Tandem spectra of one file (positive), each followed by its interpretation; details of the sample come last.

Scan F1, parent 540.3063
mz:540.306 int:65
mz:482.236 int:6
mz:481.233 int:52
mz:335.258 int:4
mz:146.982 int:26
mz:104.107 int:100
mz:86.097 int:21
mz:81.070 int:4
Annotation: Ion C26H48NNaO7P+, likely [M+Na]+ of C26H48NO7P; structure open. Estimated probability 0.98. Retention time: 2.8 min.
Peaks:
  81.070 = C6H9+
  86.097 = C5H12N+
  104.107 = C5H14NO+
  146.982 = C2H5NaO4P+
  335.258 = C19H36NaO3+
  481.233 = C23H39NaO7P+ (loss of C3H9N)
  540.306 = precursor

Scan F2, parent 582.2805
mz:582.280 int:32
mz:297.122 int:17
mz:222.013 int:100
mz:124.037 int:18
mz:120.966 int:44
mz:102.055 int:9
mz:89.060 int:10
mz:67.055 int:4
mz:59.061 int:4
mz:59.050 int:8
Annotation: Ion C27H46NNaO9P+, likely [M+Na]+ of C27H46NO9P; structure open. Likely class: Glycerophospholipids. Estimated probability 0.86. Retention time: 2.8 min.
Structure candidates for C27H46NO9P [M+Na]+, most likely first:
  CCCCCC=CCC=CCC=CCC=CCCCC(=O)OC(CO)COP(=O)(O)OCC(N)C(=O)OC (in silico): 0.04
  CCCCCC=CCC=CCC=CCC=CCCCC(=O)OC(CO)COP(=O)(O)OCCNCC(=O)O (in silico): 0.03
  CCCCCC=CCC=CCC=CCC=CCCCC(=O)OCC(O)COP(=O)(O)OCCNCC(=O)O (in silico): 0.03
  none of these: 0.90
Peaks:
  59.050 = C3H7O+
  67.055 = C5H7+
  89.060 = C4H9O2+
  102.055 = C4H8NO2+
  124.037 = C4H7NNaO2+
  297.122 = C14H19NO6+•
  582.280 = precursor

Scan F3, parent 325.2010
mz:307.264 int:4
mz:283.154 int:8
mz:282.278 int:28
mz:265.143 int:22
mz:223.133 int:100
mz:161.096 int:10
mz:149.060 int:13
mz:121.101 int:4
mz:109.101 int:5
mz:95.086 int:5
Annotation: Tentative composition C18H29O5+. This spectrum alone may not be enough to confirm it. Estimated probability 0.58. Retention time: 2.8 min.
Peaks:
  95.086 = C7H11+
  109.101 = C8H13+
  121.101 = C9H13+
  149.060 = C9H9O2+
  161.096 = C11H13O+
  223.133 = C13H19O3+

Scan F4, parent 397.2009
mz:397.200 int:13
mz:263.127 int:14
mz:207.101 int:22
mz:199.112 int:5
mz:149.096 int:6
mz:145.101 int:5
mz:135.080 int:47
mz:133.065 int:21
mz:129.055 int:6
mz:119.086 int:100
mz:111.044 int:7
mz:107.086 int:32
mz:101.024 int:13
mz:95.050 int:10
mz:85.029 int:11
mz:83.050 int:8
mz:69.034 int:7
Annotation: Ion C24H29O5+, likely [M+H]+ of C24H28O5; structure open. Estimated probability 0.74. Retention time: 2.8 min.
Peaks:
  69.034 = C4H5O+
  83.050 = C5H7O+
  85.029 = C4H5O2+
  95.050 = C6H7O+
  101.024 = C4H5O3+
  107.086 = C8H11+
  111.044 = C6H7O2+
  119.086 = C9H11+
  129.055 = C6H9O3+
  133.065 = C9H9O+
  135.080 = C9H11O+
  145.101 = C11H13+
  149.096 = C10H13O+
  199.112 = C14H15O+
  207.101 = C12H15O3+
  397.200 = precursor

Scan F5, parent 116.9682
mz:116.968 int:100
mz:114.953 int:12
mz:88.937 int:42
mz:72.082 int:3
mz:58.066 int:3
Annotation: Reads as inorganic or metal-containing ion. Estimated probability 0.80. Retention time: 2.8 min.

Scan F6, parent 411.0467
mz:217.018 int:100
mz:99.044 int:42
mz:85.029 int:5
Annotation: By mass alone: 99.044 C5H7O2+. Candidate ion formulas, none certain: C17H11ClF3N4O3+ (score 0.15, explains 84%). Retention time: 2.8 min.

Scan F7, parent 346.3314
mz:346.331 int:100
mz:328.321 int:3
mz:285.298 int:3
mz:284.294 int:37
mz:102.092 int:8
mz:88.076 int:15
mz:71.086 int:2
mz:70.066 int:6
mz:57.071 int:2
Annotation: Composition C20H44NO3+; not identified further. Retention time: 2.8 min.

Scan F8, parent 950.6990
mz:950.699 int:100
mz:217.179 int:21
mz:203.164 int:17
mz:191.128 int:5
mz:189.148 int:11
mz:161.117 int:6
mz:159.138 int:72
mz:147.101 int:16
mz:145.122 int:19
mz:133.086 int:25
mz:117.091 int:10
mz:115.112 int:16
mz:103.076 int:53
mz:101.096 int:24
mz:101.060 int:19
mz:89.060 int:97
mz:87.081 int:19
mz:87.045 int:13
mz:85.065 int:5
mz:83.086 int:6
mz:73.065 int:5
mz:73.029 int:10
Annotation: Ion C47H100NO17+, likely [M+NH4]+ of C47H96O17; structure open. Likely class: Organooxygen compounds. Estimated probability 0.78. Retention time: 2.8 min.
Peaks:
  73.029 = C3H5O2+
  73.065 = C4H9O+
  83.086 = C6H11+
  85.065 = C5H9O+
  87.045 = C4H7O2+
  87.081 = C5H11O+
  89.060 = C4H9O2+
  101.060 = C5H9O2+
  101.096 = C6H13O+
  103.076 = C5H11O2+
  115.112 = C7H15O+
  117.091 = C6H13O2+
  133.086 = C6H13O3+
  145.122 = C8H17O2+
  147.101 = C7H15O3+
  159.138 = C9H19O2+
  189.148 = C10H21O3+
  191.128 = C9H19O4+
  203.164 = C11H23O3+
  950.699 = precursor

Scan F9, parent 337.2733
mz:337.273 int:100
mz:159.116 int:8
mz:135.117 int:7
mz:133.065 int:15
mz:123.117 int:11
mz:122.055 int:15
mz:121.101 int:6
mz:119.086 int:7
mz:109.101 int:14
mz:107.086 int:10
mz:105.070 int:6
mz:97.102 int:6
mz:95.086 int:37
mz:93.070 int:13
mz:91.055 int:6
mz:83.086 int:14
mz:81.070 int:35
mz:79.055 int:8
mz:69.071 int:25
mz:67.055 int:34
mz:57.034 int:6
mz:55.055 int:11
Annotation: Likely the lipid MG 18:2 (C21H38O4, [M+H-H2O]+). Estimated probability 0.89. Retention time: 2.9 min.
Peaks:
  55.055 = C4H7+
  57.034 = C3H5O+
  67.055 = C5H7+
  69.071 = C5H9+
  79.055 = C6H7+
  81.070 = C6H9+
  83.086 = C6H11+
  91.055 = C7H7+
  93.070 = C7H9+
  95.086 = C7H11+
  97.102 = C7H13+
  105.070 = C8H9+
  107.086 = C8H11+
  109.101 = C8H13+
  119.086 = C9H11+
  121.101 = C9H13+
  123.117 = C9H15+
  133.065 = C9H9O+
  135.117 = C10H15+
  337.273 = precursor

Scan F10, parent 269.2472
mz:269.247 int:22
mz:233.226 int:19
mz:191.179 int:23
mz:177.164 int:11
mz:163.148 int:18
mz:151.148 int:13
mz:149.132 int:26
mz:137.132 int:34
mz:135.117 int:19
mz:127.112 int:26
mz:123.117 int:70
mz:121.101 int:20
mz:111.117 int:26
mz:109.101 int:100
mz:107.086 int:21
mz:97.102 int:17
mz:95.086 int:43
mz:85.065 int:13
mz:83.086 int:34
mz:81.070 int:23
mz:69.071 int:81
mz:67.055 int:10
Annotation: Ion C17H33O2+, likely [M+H]+ of C17H32O2; structure open. Estimated probability 0.86. Retention time: 2.9 min.
Structure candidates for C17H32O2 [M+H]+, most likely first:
  CC(O)CC1C(C)(O)CCC2C(C)(C)CCCC21C: 0.16
  none of these: 0.84
Peaks:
  67.055 = C5H7+
  69.071 = C5H9+
  81.070 = C6H9+
  83.086 = C6H11+
  85.065 = C5H9O+
  95.086 = C7H11+
  97.102 = C7H13+
  107.086 = C8H11+
  109.101 = C8H13+
  111.117 = C8H15+
  121.101 = C9H13+
  123.117 = C9H15+
  127.112 = C8H15O+
  135.117 = C10H15+
  137.132 = C10H17+
  151.148 = C11H19+
  191.179 = C14H23+ (loss of C3H10O2)
  269.247 = precursor

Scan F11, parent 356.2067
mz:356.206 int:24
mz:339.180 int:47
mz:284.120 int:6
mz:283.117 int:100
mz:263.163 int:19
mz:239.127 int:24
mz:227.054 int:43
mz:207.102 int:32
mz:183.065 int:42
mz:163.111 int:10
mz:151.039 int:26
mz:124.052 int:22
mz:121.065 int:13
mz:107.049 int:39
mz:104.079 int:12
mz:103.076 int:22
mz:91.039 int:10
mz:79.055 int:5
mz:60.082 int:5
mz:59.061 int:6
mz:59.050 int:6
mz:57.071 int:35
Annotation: Ion C18H30NO6+, likely [M+NH4]+ of C18H26O6; structure open. Estimated probability 0.96. Retention time: 2.9 min.
Peaks:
  57.071 = C4H9+
  59.050 = C3H7O+
  79.055 = C6H7+
  91.039 = C3H7O3+
  103.076 = C5H11O2+
  107.049 = C7H7O+
  121.065 = C8H9O+
  124.052 = C7H8O2+•
  151.039 = C8H7O3+
  183.065 = C9H11O4+
  207.102 = C12H15O3+
  339.180 = C18H27O6+ (loss of NH3)
  356.206 = precursor

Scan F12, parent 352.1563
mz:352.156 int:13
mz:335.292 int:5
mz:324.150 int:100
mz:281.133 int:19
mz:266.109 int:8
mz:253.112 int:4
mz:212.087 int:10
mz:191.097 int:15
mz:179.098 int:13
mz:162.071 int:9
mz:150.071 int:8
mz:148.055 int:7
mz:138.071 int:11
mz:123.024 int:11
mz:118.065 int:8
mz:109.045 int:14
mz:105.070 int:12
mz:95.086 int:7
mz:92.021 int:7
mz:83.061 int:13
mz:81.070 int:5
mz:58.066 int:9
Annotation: By mass alone: 118.065 C8H8N+, 105.070 C8H9+, 95.086 C7H11+, 83.061 C4H7N2+, 58.066 C3H8N+. Retention time: 2.9 min.

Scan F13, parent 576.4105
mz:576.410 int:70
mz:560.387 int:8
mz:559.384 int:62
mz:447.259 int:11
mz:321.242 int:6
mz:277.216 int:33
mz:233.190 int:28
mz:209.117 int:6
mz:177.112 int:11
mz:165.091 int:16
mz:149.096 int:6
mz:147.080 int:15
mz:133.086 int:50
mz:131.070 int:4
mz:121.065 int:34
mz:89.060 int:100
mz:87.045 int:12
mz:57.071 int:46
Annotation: [M+NH4]+ of C30H54O9; best candidate, uncertain: Anapoe-X-114, CC(C)(C)CC(C)(C)c1ccc(OCCOCCOCCOCCOCCOCCOCCOCCO)cc1. Estimated probability 0.53. Retention time: 2.9 min.
Structure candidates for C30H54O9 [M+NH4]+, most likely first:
  Anapoe-X-114, CC(C)(C)CC(C)(C)c1ccc(OCCOCCOCCOCCOCCOCCOCCOCCO)cc1: 0.53
  CCCCCCCCc1ccc(OCCOCCOCCOCCOCCOCCOCCOCCO)cc1: 0.11
  none of these: 0.36
Peaks:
  57.071 = C4H9+
  87.045 = C4H7O2+
  89.060 = C4H9O2+
  121.065 = C8H9O+
  131.070 = C6H11O3+
  133.086 = C6H13O3+
  147.080 = C10H11O+
  149.096 = C10H13O+
  165.091 = C10H13O2+
  177.112 = C8H17O4+
  209.117 = C12H17O3+
  233.190 = C16H25O+
  447.259 = C22H39O9+
  576.410 = precursor

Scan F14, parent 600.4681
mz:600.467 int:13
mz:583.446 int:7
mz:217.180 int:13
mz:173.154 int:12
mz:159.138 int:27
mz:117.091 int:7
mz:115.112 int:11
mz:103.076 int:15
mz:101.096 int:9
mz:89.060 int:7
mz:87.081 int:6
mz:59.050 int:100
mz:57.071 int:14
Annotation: Ion C30H66NO10+, likely [M+NH4]+ of C30H62O10; structure open. Likely class: Organooxygen compounds. Estimated probability 0.84. Retention time: 2.9 min.
Peaks:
  57.071 = C4H9+
  59.050 = C3H7O+
  87.081 = C5H11O+
  89.060 = C4H9O2+
  101.096 = C6H13O+
  103.076 = C5H11O2+
  115.112 = C7H15O+
  117.091 = C6H13O2+
  159.138 = C9H19O2+
  173.154 = C10H21O2+
  217.180 = C12H25O3+
  600.467 = precursor

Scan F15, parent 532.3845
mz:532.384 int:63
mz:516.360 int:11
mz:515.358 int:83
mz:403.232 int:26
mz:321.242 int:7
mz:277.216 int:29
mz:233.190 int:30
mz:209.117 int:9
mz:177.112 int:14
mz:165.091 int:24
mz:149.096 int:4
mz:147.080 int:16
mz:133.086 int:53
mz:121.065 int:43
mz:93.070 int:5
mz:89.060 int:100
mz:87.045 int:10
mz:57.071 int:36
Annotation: Likely CC(C)(C)CC(C)(C)c1ccc(OCCOCCOCCOCCOCCOCCOCCO)cc1 (C28H50O8, [M+NH4]+). Likely class: Benzene and substituted derivatives. Estimated probability 0.75. Retention time: 2.9 min.
Structure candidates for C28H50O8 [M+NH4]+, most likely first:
  CC(C)(C)CC(C)(C)c1ccc(OCCOCCOCCOCCOCCOCCOCCO)cc1: 0.75
  none of these: 0.25
Peaks:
  57.071 = C4H9+
  87.045 = C4H7O2+
  93.070 = C7H9+
  121.065 = C8H9O+
  147.080 = C10H11O+
  149.096 = C10H13O+
  165.091 = C10H13O2+
  209.117 = C12H17O3+
  532.384 = precursor

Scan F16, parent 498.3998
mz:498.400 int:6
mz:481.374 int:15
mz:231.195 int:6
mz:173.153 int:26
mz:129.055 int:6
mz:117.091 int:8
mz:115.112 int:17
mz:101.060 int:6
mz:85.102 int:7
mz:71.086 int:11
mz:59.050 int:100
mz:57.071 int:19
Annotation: Ion C25H56NO8+, likely [M+NH4]+ of C25H52O8; structure open. Estimated probability 0.83. Retention time: 2.9 min.
Structure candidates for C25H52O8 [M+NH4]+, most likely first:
  CCCCOCC(C)OCC(C)OCC(C)OCC(C)OCC(C)OCC(C)OCC(C)O: 0.38
  CC(C)COC(C)COC(C)COC(C)COC(C)COC(C)COC(C)COC(C)CO: 0.04
  CCCCOC(C)COC(C)COC(C)COC(C)COC(C)COC(C)COC(C)CO: 0.04
  none of these: 0.54
Peaks:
  57.071 = C4H9+
  59.050 = C3H7O+
  71.086 = C5H11+
  85.102 = C6H13+
  101.060 = C5H9O2+
  115.112 = C7H15O+
  117.091 = C6H13O2+
  129.055 = C6H9O3+
  173.153 = C10H21O2+
  481.374 = C25H53O8+ (loss of NH3)
  498.400 = precursor

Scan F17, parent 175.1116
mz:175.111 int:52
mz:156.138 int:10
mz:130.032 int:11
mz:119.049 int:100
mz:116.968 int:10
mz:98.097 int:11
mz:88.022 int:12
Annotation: Tentative composition C12H15O+. Possibly formed in the source. Estimated probability 0.79. Retention time: 2.9 min.
Peaks:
  119.049 = C8H7O+ (loss of C4H8)
  175.111 = precursor

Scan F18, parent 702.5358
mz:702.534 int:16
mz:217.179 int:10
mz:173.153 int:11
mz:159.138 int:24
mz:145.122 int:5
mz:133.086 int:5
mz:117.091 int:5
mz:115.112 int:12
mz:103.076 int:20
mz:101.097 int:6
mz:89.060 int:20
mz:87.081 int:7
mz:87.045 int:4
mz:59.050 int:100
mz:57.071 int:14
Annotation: Ion C35H76NO12+, likely [M+NH4]+ of C35H72O12; structure open. Estimated probability 0.82. Retention time: 2.9 min.
Peaks:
  57.071 = C4H9+
  59.050 = C3H7O+
  87.045 = C4H7O2+
  87.081 = C5H11O+
  89.060 = C4H9O2+
  101.097 = C6H13O+
  103.076 = C5H11O2+
  115.112 = C7H15O+
  117.091 = C6H13O2+
  133.086 = C6H13O3+
  145.122 = C8H17O2+
  159.138 = C9H19O2+
  173.153 = C10H21O2+
  702.534 = precursor

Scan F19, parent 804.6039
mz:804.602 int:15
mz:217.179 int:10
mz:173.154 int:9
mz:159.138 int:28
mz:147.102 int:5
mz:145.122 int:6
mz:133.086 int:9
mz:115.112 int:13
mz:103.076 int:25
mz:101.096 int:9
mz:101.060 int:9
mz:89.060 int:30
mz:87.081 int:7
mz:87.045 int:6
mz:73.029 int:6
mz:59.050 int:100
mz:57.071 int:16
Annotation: Tentative composition C40H86NO14+. Estimated probability 0.62. Retention time: 2.9 min.
Peaks:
  57.071 = C4H9+
  59.050 = C3H7O+
  73.029 = C3H5O2+
  87.045 = C4H7O2+
  87.081 = C5H11O+
  89.060 = C4H9O2+
  101.060 = C5H9O2+
  101.096 = C6H13O+
  103.076 = C5H11O2+
  115.112 = C7H15O+
  133.086 = C6H13O3+
  145.122 = C8H17O2+
  147.102 = C7H15O3+
  159.138 = C9H19O2+
  173.154 = C10H21O2+
  804.602 = precursor

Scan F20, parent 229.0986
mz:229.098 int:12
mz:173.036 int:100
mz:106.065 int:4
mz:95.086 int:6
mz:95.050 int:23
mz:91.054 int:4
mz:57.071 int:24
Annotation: Ion C11H18O3P+, likely [M+H]+ of C11H17O3P; structure open. Estimated probability 0.85. Retention time: 3.0 min.
Structure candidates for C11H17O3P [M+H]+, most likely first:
  (4-tert-butylphenoxy)-methylphosphinic acid, CC(C)(C)c1ccc(OP(C)(=O)O)cc1: 0.10
  [butoxy(methyl)phosphoryl]oxybenzene, CCCCOP(C)(=O)Oc1ccccc1: 0.05
  none of these: 0.85
Peaks:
  57.071 = C4H9+
  91.054 = C7H7+
  95.086 = C7H11+
  173.036 = C7H10O3P+ (loss of C4H8)
  229.098 = precursor

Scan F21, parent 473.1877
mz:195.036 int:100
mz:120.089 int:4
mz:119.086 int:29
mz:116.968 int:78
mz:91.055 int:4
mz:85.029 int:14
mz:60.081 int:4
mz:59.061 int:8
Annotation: By mass alone: 119.086 C9H11+, 85.029 C4H5O2+. Retention time: 3.0 min.

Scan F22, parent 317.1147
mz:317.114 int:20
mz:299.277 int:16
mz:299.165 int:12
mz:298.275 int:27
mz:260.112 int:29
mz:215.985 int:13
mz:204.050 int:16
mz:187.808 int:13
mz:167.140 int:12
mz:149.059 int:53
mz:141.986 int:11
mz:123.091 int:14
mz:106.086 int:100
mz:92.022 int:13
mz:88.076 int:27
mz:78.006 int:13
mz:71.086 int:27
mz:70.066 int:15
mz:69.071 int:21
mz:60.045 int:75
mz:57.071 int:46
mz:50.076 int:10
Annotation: By mass alone: 106.086 C4H12NO2+, 88.076 C4H10NO+, 71.086 C5H11+, 70.066 C4H8N+, 69.071 C5H9+, 60.045 C2H6NO+. Commonly read as 70.066 (proline immonium), though other structures fit. Retention time: 3.0 min.

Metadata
Organism: Homo sapiens
Mass spectrometer: Q-Exactive MS
Study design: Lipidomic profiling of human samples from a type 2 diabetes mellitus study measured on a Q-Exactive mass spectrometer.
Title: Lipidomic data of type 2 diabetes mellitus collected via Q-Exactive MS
